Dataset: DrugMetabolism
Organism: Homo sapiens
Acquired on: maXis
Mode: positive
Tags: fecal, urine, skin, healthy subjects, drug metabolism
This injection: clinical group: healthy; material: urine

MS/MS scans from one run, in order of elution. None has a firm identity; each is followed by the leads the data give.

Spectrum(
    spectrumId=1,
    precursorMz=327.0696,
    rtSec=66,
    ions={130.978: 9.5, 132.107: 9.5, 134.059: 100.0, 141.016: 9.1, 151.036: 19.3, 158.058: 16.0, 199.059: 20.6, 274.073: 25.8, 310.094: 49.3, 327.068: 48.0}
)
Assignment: Composition C12H16NaO9+; not identified further. A better scan would help confirm this. Some main peaks are unassigned, so the spectrum may be mixed.

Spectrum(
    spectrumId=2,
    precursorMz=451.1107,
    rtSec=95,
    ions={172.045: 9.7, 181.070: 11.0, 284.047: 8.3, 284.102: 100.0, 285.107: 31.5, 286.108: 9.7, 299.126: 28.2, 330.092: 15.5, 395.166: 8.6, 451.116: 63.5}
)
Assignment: Tentative formulas, best first: C16H24N2O11P+, score 0.17; C21H20N2NaO8+, score 0.16. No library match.

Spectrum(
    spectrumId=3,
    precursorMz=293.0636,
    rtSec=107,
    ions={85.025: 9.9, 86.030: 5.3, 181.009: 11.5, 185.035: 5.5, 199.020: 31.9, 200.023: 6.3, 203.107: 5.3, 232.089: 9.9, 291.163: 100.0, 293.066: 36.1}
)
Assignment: Composition C12H14NaO7+; not identified further.

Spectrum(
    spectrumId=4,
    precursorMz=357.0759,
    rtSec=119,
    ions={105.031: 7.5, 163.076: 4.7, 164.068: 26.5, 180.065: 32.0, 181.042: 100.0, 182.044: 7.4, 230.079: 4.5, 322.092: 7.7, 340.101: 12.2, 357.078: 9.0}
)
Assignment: Precursor loses C6H8O6 to 181.042. No confident formula. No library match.

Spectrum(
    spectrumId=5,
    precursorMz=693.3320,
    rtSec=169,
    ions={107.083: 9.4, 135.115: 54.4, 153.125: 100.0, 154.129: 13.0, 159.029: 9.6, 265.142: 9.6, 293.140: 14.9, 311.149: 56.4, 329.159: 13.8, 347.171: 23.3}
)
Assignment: Ion formula probably C32H53O16+.
Assigned peaks: m/z 135.115 C10H15+; m/z 153.125 C10H17O+; m/z 159.029 C6H7O5+; m/z 265.142 C15H21O4+; m/z 311.149 C16H23O6+; m/z 329.159 C16H25O7+; m/z 347.171 C16H27O8+

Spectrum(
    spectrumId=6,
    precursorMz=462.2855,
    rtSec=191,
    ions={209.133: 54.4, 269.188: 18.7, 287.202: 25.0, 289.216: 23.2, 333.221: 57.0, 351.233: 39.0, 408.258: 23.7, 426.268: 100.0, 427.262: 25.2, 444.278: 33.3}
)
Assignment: Composition C26H40NO6+; not identified further.
Assigned peaks: m/z 209.133 C16H17+; m/z 269.188 C19H25O+; m/z 287.202 C19H27O2+; m/z 289.216 C19H29O2+; m/z 333.221 C24H29O+; m/z 351.233 C24H31O2+

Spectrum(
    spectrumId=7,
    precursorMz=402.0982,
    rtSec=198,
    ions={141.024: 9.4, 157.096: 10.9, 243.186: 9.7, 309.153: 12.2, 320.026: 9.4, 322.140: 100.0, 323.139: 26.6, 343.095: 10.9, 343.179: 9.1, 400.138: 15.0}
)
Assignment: Ion formula probably C18H21NNaO6S+. This ion alone may not settle the call.
Assigned peaks: m/z 322.140 C18H21NNaO3+ (SO3 lost); m/z 343.095 C17H20NaO4S+ (CHNO2 lost)

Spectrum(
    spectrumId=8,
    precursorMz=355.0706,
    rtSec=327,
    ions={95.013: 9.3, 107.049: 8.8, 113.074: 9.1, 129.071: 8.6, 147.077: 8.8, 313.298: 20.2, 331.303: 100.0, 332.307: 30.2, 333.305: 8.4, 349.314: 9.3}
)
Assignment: By mass alone: 95.013 C5H3O2+. No confident formula. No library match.
